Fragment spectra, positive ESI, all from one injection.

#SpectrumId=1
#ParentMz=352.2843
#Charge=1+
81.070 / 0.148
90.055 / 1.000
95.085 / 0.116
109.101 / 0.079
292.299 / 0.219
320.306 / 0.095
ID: Composition C21H38NO3+; not identified further. Confidence 1.00. tR 5.9 min.
Peaks:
109.101: C8H13+
95.085: C7H11+
90.055: C3H8NO2+
81.070: C6H9+

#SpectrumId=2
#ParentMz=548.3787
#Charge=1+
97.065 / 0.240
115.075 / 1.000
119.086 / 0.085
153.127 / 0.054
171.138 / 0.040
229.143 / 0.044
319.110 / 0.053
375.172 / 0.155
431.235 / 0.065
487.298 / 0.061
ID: Best ion formula, uncertain: C28H54NO9+. Confidence 0.75. tR 6.0 min.
Peaks:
229.143: C12H21O4+
171.138: C10H19O2+
153.127: C10H17O+
119.086: C9H11+
115.075: C6H11O2+
97.065: C6H9O+
Ranked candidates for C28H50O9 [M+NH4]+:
CCCCOC(=O)CCCCCOC(=O)CCCCCOC(=O)CCCCCOC(=O)CCCCCO: 0.13
CCC1OC(=O)C(C)C(OC2CC(C)OC(C)O2)C(C)CC(C)(OC)CC(C)C(=O)C(C)C(O)C1(C)O: 0.04
none of these: 0.83

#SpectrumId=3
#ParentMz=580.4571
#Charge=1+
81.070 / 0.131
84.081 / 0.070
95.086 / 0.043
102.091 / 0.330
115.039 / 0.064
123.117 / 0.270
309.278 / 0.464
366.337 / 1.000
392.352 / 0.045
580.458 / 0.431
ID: Best ion formula, uncertain: C34H62NO6+. Confidence 0.88. tR 6.4 min.
Peaks:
580.458: C34H62NO6+ (precursor)
392.352: C25H46NO2+
366.337: C23H44NO2+
309.278: C20H37O2+
123.117: C9H15+
115.039: C5H7O3+
102.091: C5H12NO+
95.086: C7H11+
84.081: C5H10N+
81.070: C6H9+

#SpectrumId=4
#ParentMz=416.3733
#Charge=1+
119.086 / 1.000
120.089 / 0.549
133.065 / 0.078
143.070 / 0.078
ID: Best ion formula, uncertain: C24H50NO4+. This scan alone may not settle the call. Confidence 0.83. tR 6.6 min.
Peaks:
143.070: C7H11O3+
133.065: C9H9O+
119.086: C9H11+
Ranked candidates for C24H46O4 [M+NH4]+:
Dilauroyl peroxide, CCCCCCCCCCCC(=O)OOC(=O)CCCCCCCCCCC: 0.18
9-oxo-9-pentadecan-7-yloxynonanoic acid, CCCCCCCCC(CCCCCC)OC(=O)CCCCCCCC(=O)O: 0.07
9-oxo-9-pentadecan-8-yloxynonanoic acid, CCCCCCCC(CCCCCCC)OC(=O)CCCCCCCC(=O)O: 0.07
none of these: 0.68

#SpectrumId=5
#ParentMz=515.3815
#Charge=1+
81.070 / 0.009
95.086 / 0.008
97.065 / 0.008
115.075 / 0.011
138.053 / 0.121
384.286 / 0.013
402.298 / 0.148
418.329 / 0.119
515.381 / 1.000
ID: Best ion formula, uncertain: C29H52N2NaO4+. Confidence 0.83. tR 6.6 min.
Peaks:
515.381: C29H52N2NaO4+ (precursor)
418.329: C24H45NNaO3+ (C5H7NO lost)
402.298: C23H41NNaO3+
384.286: C23H39NNaO2+
138.053: C5H9NNaO2+
115.075: C6H11O2+
97.065: C6H9O+
95.086: C7H11+
81.070: C6H9+

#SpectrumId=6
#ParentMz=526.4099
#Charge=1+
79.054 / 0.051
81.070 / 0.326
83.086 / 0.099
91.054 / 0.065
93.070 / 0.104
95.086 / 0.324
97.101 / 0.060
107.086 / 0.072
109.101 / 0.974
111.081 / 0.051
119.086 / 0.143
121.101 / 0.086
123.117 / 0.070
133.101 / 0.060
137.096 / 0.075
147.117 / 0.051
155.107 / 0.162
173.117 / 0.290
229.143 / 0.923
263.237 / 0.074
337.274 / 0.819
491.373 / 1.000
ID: Likely formula C30H52O6 ([M+NH4]+, ion C30H56NO6+). Confidence 1.00. tR 7.0 min.
Peaks:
491.373: C30H51O5+ (H2O + NH3 lost)
337.274: C21H37O3+
263.237: C18H31O+
229.143: C12H21O4+
173.117: C9H17O3+
155.107: C9H15O2+
147.117: C11H15+
137.096: C9H13O+
133.101: C10H13+
123.117: C9H15+
121.101: C9H13+
119.086: C9H11+
111.081: C7H11O+
109.101: C8H13+
107.086: C8H11+
97.101: C7H13+
95.086: C7H11+
93.070: C7H9+
91.054: C7H7+
83.086: C6H11+
81.070: C6H9+
79.054: C6H7+

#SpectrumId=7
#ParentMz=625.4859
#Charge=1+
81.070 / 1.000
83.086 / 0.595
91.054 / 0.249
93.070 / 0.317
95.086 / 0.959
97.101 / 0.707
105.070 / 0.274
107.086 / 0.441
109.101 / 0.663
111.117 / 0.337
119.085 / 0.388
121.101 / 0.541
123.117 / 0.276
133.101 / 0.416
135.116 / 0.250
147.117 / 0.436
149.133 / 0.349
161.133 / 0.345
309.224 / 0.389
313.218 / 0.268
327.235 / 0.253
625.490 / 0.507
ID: Candidate ion formulas, none certain: C37H69O5S+ (100% of fragment height). Fragments with one fitting formula: 161.133 C12H17+, 149.133 C11H17+, 147.117 C11H15+, 135.116 C10H15+, 133.101 C10H13+, 123.117 C9H15+, 121.101 C9H13+, 119.085 C9H11+, 111.117 C8H15+, 109.101 C8H13+, 107.086 C8H11+, 105.070 C8H9+, 97.101 C7H13+, 95.086 C7H11+, 93.070 C7H9+, 91.054 C7H7+, 83.086 C6H11+, 81.070 C6H9+. tR 7.2 min.

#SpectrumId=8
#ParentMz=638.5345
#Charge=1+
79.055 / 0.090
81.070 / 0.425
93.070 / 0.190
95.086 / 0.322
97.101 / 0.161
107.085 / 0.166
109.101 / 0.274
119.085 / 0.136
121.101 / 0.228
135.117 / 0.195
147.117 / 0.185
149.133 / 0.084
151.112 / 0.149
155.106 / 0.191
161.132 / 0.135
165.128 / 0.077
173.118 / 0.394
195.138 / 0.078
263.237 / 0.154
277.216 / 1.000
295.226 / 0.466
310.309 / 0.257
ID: Best ion formula, uncertain: C38H72NO6+. Confidence 0.69. tR 7.3 min.
Peaks:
295.226: C18H31O3+
277.216: C18H29O2+
263.237: C18H31O+
195.138: C12H19O2+
173.118: C9H17O3+
165.128: C11H17O+
161.132: C12H17+
155.106: C9H15O2+
151.112: C10H15O+
149.133: C11H17+
147.117: C11H15+
135.117: C10H15+
121.101: C9H13+
119.085: C9H11+
109.101: C8H13+
107.085: C8H11+
97.101: C7H13+
95.086: C7H11+
93.070: C7H9+
81.070: C6H9+
79.055: C6H7+

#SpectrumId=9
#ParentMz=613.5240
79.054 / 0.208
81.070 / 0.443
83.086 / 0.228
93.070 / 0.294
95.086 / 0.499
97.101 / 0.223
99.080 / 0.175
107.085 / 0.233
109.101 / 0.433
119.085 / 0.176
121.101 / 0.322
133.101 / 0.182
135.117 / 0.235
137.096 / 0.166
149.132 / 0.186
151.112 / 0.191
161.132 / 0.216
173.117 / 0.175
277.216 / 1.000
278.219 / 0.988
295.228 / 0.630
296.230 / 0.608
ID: Likely formula C36H66O6 ([M+NH4]+, ion C36H70NO6+). What was isolated is the M+1 isotope of that ion. Confidence 0.72. tR 7.3 min.

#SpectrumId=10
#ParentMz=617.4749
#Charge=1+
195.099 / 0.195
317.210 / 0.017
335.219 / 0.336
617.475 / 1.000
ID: Likely formula C36H66O6 ([M+Na]+, ion C36H66NaO6+). This scan alone may not settle the call. Confidence 0.77. tR 7.5 min.
Peaks:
617.475: C36H66NaO6+ (precursor)
335.219: C18H32NaO4+
195.099: C9H16NaO3+

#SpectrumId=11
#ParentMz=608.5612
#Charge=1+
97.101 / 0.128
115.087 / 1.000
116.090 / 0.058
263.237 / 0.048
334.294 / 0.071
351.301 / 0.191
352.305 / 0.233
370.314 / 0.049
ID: Fragments with one fitting formula: 115.087 C5H11N2O+, 97.101 C7H13+. tR 8.8 min.

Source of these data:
Sample origin: Homo sapiens
MS platform: Q Exactive
Material: tooth powder
Extract: methanol-water (1:1)
Method: C18 reverse phase, ESI positive, Q Exactive
Clinical group: no disease reported
Study: phase2 1000 teeth
